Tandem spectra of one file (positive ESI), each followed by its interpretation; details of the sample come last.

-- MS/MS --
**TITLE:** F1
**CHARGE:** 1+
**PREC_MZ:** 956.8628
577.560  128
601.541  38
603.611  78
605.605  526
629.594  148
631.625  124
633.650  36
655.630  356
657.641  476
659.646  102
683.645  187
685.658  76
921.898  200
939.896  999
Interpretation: Composition C61H114NO6+; not identified further. A better scan would help confirm this. Retention time: 29.1 min.

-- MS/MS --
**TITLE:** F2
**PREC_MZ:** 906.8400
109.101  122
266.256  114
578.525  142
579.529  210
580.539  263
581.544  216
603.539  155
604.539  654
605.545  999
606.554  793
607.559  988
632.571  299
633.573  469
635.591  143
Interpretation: Composition C57H110NO6+; not identified further. What was isolated is the M+2 isotope of that ion. Retention time: 29.1 min.

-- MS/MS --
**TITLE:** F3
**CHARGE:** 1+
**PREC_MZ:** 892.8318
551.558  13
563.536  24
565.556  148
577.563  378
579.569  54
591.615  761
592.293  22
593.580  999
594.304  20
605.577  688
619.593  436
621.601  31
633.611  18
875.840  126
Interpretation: Ion formula probably C56H110NO6+. A better scan would help confirm this. Retention time: 29.1 min.

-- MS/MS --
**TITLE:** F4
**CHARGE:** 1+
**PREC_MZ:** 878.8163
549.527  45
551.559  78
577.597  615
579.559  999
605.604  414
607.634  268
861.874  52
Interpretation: Ion formula probably C55H108NO6+. A better scan would help confirm this. Retention time: 29.1 min.

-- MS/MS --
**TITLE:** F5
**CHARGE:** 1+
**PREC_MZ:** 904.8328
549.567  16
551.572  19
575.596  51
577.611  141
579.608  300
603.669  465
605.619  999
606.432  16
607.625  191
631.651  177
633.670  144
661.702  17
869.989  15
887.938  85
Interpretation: Ion formula probably C57H110NO6+. Retention time: 29.1 min.

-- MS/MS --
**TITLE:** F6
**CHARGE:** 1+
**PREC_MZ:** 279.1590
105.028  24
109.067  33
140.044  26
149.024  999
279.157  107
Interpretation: C16H23O4+; most likely C16H22O4 as [M+H]+. No structure assigned. Likely class: Benzene and substituted derivatives. Confidence 0.77. Retention time: 29.2 min.
Peaks: 279.157 C16H23O4+ (precursor) | 149.024 C8H5O3+
Possible structures for C16H22O4 [M+H]+ (probability): Diisobutyl phthalate, CC(C)COC(=O)c1ccccc1C(=O)OCC(C)C, p=0.30 | Dibutyl phthalate, CCCCOC(=O)c1ccccc1C(=O)OCCCC, p=0.08 | MEHP, CCCCC(CC)COC(=O)c1ccccc1C(=O)O, p=0.05 | Octyl hydrogen phthalate, CCCCCCCCOC(=O)c1ccccc1C(=O)O, p=0.04 | 2-Methyl butyl propyl phthalate, CCCOC(=O)c1ccccc1C(=O)OCC(C)CC, p=0.04 | something else, p=0.49

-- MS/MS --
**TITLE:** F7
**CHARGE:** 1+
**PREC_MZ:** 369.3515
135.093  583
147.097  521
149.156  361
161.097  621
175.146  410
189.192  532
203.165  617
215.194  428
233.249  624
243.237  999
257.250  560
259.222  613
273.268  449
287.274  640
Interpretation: Composition C27H45+; not identified further. A better scan would help confirm this. Much of the strong signal is not assigned to this ion. Retention time: 29.2 min.

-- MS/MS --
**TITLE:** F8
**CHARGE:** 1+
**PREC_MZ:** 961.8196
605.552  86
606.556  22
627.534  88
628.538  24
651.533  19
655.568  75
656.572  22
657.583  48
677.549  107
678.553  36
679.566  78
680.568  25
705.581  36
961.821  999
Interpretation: Ion formula probably C61H110NaO6+. Retention time: 29.2 min.
Peaks: 961.821 C61H110NaO6+ (precursor) | 705.581 C45H78NaO4+ | 677.549 C43H74NaO4+ | 657.583 C43H77O4+ | 655.568 C43H75O4+ | 605.552 C39H73O4+

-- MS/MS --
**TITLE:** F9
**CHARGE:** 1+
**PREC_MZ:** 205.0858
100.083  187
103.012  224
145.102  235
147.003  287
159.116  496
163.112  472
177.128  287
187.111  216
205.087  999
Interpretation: Ion formula probably C12H13O3+. A better scan would help confirm this. Retention time: 29.2 min.

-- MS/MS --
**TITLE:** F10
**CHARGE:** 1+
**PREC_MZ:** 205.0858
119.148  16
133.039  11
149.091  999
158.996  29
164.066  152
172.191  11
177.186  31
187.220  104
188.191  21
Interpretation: Ion formula probably C12H13O3+. A better scan would help confirm this. Much of the strong signal is not assigned to this ion. Retention time: 29.2 min.

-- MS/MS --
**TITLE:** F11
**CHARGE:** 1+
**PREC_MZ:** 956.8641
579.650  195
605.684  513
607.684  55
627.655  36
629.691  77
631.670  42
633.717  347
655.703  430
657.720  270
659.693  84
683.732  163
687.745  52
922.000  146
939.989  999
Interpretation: Ion formula probably C61H114NO6+. A better scan would help confirm this. Retention time: 29.2 min.

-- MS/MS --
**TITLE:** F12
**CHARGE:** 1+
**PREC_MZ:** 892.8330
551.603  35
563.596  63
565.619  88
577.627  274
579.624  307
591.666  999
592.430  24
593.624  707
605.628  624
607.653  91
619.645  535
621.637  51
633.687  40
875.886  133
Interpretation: Ion formula probably C56H110NO6+. A better scan would help confirm this. Retention time: 29.2 min.

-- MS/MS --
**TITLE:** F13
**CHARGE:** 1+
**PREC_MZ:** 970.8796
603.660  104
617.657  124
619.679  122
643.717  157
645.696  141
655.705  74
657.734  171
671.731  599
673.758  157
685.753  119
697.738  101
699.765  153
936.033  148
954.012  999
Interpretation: Ion formula probably C62H116NO6+. Retention time: 29.2 min.

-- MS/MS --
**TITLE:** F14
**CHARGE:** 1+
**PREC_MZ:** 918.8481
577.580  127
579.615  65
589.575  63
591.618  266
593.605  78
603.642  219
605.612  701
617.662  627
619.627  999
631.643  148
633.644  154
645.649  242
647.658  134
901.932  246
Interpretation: Composition C58H112NO6+; not identified further. A better scan would help confirm this. Confidence 0.98. Retention time: 29.3 min.
Peaks: 617.662 C43H85O+

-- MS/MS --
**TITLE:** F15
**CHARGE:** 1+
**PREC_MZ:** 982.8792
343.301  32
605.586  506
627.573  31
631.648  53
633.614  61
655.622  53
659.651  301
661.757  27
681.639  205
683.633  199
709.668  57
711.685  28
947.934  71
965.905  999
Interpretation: Ion formula probably C63H116NO6+. A better scan would help confirm this. Confidence 0.78. Retention time: 29.3 min.
Peaks: 683.633 C46H83O3+ | 681.639 C43H85O5+ | 659.651 C48H83+ | 655.622 C41H83O5+ | 605.586 C40H77O3+

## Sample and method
Source: Homo sapiens
Acquired on: LTQ Orbitrap Velos
Study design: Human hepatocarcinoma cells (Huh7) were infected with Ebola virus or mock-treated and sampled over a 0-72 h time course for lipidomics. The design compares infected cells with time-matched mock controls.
Sample metadata: method: lipidomics LC-MS/MS positive mode, LTQ Orbitrap Velos; material: hepatocarcinoma cell line cells; treatment: Ebola virus infection; time: 72 h; extract: chloroform/methanol lipid phase (MPLEx)
Dataset: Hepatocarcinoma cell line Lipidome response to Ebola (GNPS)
Tags: omics, lipidomics, Ebola
MassIVE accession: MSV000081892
